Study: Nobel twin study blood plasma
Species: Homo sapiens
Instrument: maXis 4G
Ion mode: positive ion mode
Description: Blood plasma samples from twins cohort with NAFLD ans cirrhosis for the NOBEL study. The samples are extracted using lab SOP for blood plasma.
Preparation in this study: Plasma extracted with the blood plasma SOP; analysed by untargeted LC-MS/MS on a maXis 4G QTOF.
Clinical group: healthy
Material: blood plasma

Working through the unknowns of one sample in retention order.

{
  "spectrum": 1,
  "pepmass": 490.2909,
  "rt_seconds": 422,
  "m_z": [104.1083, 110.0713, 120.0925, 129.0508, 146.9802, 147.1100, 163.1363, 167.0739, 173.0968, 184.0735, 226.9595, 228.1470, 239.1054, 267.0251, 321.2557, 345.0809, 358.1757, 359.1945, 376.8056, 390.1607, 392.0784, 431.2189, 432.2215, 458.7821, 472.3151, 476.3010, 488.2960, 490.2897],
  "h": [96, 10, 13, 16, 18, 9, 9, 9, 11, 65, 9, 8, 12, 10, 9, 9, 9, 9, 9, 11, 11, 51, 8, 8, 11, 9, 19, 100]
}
Ion formula probably C22H46NNaO7P+.

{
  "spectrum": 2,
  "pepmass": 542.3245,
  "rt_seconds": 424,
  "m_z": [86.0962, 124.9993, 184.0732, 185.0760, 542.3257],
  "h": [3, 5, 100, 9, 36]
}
Probably LPC 20:5, C28H48NO7P, as [M+H]+.
Peaks:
542.3257 C28H49NO7P+ (precursor)
184.0732 C5H15NO4P+
124.9993 C2H6O4P+

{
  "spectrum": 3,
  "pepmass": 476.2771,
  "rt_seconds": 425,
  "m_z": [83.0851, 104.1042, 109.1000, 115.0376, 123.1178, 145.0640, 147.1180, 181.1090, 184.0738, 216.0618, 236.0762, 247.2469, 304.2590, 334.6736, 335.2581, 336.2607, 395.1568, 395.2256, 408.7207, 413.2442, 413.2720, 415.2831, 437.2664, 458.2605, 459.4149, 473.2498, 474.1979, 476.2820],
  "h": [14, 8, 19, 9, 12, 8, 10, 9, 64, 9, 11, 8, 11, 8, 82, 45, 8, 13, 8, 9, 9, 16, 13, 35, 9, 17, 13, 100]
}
Losses from the precursor: C2H8NO4P to 335.2581. Fragments with one fitting formula: 83.0851 C6H11+.

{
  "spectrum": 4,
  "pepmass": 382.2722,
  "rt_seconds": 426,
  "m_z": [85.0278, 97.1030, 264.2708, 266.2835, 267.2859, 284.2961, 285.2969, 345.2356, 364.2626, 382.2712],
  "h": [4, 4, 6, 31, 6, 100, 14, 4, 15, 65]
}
Ion formula C18H41NO5P+; adduct and structure open. A better scan would help confirm this.

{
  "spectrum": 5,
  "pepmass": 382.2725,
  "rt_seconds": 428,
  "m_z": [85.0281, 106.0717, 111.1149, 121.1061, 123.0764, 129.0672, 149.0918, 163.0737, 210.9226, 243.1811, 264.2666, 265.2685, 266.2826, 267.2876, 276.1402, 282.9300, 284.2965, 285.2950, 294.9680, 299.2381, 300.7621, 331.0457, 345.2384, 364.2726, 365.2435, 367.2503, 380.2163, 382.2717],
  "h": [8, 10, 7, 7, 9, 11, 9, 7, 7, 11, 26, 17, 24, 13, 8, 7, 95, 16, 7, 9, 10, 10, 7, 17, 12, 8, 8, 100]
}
Ion formula C18H41NO5P+; adduct and structure open. A better scan would help confirm this.

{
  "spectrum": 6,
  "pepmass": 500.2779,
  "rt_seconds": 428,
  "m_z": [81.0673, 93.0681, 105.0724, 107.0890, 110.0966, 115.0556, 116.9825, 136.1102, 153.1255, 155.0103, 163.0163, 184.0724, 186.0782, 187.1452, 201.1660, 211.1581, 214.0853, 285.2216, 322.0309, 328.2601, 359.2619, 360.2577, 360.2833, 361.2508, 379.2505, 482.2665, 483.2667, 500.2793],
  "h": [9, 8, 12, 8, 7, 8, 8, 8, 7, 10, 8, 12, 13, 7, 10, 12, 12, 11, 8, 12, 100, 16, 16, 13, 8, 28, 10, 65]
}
Ion formula probably C25H43NO7P+. A better scan would help confirm this.

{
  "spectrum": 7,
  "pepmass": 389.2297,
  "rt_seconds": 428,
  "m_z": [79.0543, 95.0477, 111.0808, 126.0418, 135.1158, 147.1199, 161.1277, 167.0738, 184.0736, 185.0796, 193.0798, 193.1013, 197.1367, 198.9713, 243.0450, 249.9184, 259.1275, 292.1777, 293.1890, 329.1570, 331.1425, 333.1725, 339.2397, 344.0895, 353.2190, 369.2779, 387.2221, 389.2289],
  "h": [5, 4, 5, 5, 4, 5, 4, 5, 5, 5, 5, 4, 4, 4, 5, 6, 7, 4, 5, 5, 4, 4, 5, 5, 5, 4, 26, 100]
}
Ion formula probably C21H34NaO5+. A better scan would help confirm this.

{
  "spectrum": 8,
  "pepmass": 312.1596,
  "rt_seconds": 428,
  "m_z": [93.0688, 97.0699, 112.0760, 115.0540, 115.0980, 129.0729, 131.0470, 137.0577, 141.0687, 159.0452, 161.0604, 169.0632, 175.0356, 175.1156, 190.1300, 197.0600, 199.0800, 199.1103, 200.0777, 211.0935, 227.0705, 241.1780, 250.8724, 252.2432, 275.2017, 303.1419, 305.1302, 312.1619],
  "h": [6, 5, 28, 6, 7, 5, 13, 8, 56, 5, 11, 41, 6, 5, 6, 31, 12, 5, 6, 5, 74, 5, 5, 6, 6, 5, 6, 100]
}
Fragments with one fitting formula: 115.0980 C4H11N4+, 115.0540 C9H7+, 112.0760 C6H10NO+.

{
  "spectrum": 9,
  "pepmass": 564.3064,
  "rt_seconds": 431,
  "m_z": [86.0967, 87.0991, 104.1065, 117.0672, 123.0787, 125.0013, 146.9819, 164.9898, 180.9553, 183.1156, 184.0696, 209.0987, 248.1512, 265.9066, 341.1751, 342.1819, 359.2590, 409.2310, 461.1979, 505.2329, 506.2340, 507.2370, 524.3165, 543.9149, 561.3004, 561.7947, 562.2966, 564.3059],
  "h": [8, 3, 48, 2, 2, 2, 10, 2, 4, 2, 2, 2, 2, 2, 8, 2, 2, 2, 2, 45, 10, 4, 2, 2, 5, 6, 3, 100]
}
Probably LPC 20:5, C28H48NO7P, as [M+Na]+.
Peaks:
564.3059 C28H48NNaO7P+ (precursor)
505.2329 C25H39NaO7P+ (C3H9N lost)
342.1819 C17H29NO4P+
341.1751 C17H28NO4P+•
146.9819 C2H5NaO4P+
104.1065 C5H14NO+
86.0967 C5H12N+

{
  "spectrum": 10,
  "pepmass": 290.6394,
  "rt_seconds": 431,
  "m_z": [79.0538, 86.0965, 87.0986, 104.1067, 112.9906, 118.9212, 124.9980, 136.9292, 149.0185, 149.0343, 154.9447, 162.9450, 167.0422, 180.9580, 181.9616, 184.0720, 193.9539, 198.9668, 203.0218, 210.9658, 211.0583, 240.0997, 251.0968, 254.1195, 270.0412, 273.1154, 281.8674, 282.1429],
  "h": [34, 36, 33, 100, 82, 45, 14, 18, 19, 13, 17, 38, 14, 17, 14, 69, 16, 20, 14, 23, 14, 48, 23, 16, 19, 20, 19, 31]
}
Fragments with one fitting formula: 86.0965 C5H12N+, 79.0538 C6H7+.

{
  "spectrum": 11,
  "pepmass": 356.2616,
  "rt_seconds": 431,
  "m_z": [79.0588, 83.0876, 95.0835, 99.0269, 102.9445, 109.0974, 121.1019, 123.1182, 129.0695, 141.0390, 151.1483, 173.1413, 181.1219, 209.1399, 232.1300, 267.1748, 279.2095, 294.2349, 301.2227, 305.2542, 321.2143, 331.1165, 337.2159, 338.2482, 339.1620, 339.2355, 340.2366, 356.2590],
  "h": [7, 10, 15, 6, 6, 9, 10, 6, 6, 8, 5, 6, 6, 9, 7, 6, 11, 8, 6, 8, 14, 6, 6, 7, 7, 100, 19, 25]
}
Ion formula probably C20H38NO2S+. A better scan would help confirm this.
Peaks:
356.2590 C20H38NO2S+ (precursor)
339.2355 C20H35O2S+ (NH3 lost)
181.1219 C11H17O2+ (C9H21NS lost)
151.1483 C11H19+
129.0695 C10H9+
121.1019 C9H13+
99.0269 C5H7S+

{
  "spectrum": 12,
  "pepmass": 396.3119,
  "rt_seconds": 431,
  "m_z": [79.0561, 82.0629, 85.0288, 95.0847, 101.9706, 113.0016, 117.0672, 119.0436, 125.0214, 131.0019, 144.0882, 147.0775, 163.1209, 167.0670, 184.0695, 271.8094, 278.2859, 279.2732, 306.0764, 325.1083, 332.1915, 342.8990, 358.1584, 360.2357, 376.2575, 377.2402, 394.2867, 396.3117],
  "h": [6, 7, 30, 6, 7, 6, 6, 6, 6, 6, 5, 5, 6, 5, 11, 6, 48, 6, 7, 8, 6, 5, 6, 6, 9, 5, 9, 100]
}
Ion formula probably C23H42NO4+. A better scan would help confirm this.

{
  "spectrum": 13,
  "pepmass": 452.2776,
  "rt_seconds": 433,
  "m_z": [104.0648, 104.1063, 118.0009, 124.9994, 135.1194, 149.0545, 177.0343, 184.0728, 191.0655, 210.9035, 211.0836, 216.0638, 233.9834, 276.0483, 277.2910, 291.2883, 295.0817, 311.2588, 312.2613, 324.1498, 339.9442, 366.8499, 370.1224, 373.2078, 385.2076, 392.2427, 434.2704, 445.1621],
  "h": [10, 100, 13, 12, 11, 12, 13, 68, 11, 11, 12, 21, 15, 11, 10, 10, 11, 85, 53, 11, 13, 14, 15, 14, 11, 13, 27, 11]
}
Ion formula probably C21H43NO7P+.

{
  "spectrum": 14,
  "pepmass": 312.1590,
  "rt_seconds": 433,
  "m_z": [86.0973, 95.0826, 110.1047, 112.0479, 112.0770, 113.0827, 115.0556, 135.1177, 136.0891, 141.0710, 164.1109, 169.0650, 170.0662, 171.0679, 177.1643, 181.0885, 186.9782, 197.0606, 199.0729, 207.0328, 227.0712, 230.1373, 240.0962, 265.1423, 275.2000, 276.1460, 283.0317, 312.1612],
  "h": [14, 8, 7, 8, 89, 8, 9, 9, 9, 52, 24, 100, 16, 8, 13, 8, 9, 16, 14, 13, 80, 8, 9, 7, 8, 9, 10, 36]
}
[M+H]+ of C19H21NO3, probably Piperettine, O=C(C=CC=CC=Cc1ccc2c(c1)OCO2)N1CCCCC1.

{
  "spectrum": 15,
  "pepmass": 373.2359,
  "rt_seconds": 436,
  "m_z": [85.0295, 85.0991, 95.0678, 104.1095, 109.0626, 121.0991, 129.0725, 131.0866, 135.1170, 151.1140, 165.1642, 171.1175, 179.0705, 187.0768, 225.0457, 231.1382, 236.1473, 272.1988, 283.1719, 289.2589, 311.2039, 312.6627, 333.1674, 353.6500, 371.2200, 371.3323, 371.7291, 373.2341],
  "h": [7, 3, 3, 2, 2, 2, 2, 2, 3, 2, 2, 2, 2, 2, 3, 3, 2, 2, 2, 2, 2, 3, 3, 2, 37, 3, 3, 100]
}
Ion formula probably C21H34NaO4+. A better scan would help confirm this.

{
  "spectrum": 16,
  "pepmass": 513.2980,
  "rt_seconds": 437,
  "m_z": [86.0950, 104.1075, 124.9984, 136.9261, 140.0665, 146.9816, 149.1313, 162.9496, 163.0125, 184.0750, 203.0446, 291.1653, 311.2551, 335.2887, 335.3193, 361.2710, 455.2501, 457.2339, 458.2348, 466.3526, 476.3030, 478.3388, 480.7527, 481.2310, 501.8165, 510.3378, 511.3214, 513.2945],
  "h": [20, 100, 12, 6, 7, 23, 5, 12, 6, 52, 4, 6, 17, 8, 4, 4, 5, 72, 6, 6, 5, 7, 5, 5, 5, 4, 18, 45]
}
Losses from the precursor: C4H8 to 457.2339. Fragments with one fitting formula: 104.1075 C5H14NO+. Possible markers: 104.1075 (choline).

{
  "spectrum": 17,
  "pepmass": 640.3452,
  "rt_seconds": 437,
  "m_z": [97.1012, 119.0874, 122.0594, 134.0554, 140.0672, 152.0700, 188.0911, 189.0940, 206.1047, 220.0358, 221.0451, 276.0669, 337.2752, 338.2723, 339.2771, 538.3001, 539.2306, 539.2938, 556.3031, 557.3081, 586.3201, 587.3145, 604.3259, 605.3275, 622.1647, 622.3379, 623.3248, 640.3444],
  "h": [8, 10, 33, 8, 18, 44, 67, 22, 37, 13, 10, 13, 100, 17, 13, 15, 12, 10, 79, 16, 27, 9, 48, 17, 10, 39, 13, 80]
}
Tentatively CCCCCC=CCC=CCCCCCCCC(=O)OCC(O)COP(=O)(O)OCCNCC1(O)OCC(O)C(O)C1O or a related isomer (C29H54NO12P, [M+H]+). Likely class: Glycerophospholipids.
Peaks:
640.3444 C29H55NO12P+ (precursor)
604.3259 C29H51NO10P+ (2 H2O lost)
556.3031 C28H47NO8P+ (CH8O4 lost)
538.3001 C28H44NO9+ (CH11O3P lost)
337.2752 C24H35N+•
221.0451 C11H9O5+
220.0358 C7H11NO5P+
188.0911 C8H14NO4+
152.0700 C8H10NO2+
122.0594 C7H8NO+
97.1012 C7H13+
Chance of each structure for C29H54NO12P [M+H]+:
CCCCCC=CCC=CCCCCCCCC(=O)OCC(O)COP(=O)(O)OCCNCC1(O)OCC(O)C(O)C1O: 0.33
CCCCCC=CCC=CCCCCCCCC(=O)OC(CO)COP(=O)(O)OCCNCC1(O)OCC(O)C(O)C1O: 0.27
Hexosyl LPE 18:2, CCCCCC=CCC=CCCCCCCCC(=O)OC(CO)COP(=O)(O)OCCNC1OC(CO)C(O)C(O)C1O: 0.06
none of these: 0.34

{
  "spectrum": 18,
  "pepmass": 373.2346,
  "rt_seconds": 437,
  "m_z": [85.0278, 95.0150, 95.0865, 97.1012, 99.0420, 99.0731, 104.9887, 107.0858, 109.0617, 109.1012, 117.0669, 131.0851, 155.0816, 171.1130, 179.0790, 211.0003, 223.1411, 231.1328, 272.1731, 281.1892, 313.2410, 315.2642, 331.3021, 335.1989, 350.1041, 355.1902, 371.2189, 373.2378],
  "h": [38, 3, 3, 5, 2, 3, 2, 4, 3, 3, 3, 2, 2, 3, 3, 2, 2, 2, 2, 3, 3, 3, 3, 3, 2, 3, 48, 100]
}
Ranked ion formulas (unconfirmed): C21H34NaO4+ 0.10. Fragments with one fitting formula: 171.1130 C8H15N2O2+, 131.0851 C10H11+, 109.1012 C8H13+, 107.0858 C8H11+, 97.1012 C7H13+, 85.0278 C4H5O2+.

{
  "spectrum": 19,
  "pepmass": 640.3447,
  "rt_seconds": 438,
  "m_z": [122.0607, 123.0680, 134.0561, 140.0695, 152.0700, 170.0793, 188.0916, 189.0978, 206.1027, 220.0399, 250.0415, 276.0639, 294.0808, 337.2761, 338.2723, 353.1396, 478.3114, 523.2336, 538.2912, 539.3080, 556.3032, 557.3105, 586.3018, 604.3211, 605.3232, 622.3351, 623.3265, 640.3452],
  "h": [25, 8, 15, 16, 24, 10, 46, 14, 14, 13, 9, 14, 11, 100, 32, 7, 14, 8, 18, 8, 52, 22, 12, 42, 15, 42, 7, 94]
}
Tentatively CCCCCC=CCC=CCCCCCCCC(=O)OCC(O)COP(=O)(O)OCCNCC1(O)OCC(O)C(O)C1O or a related isomer (C29H54NO12P, [M+H]+). Likely class: Glycerophospholipids.
Peaks:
640.3452 C29H55NO12P+ (precursor)
622.3351 C29H53NO11P+ (H2O lost)
604.3211 C29H51NO10P+ (2 H2O lost)
557.3105 C28H48NO8P+•
556.3032 C28H47NO8P+ (CH8O4 lost)
538.2912 C28H45NO7P+ (CH10O5 lost)
337.2761 C24H35N+•
294.0808 C10H16NO9+
206.1027 C8H16NO5+
188.0916 C8H14NO4+
152.0700 C8H10NO2+
140.0695 C7H10NO2+
122.0607 C7H8NO+
Chance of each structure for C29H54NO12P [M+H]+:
CCCCCC=CCC=CCCCCCCCC(=O)OCC(O)COP(=O)(O)OCCNCC1(O)OCC(O)C(O)C1O: 0.33
CCCCCC=CCC=CCCCCCCCC(=O)OC(CO)COP(=O)(O)OCCNCC1(O)OCC(O)C(O)C1O: 0.27
Hexosyl LPE 18:2, CCCCCC=CCC=CCCCCCCCC(=O)OC(CO)COP(=O)(O)OCCNC1OC(CO)C(O)C(O)C1O: 0.06
none of these: 0.34
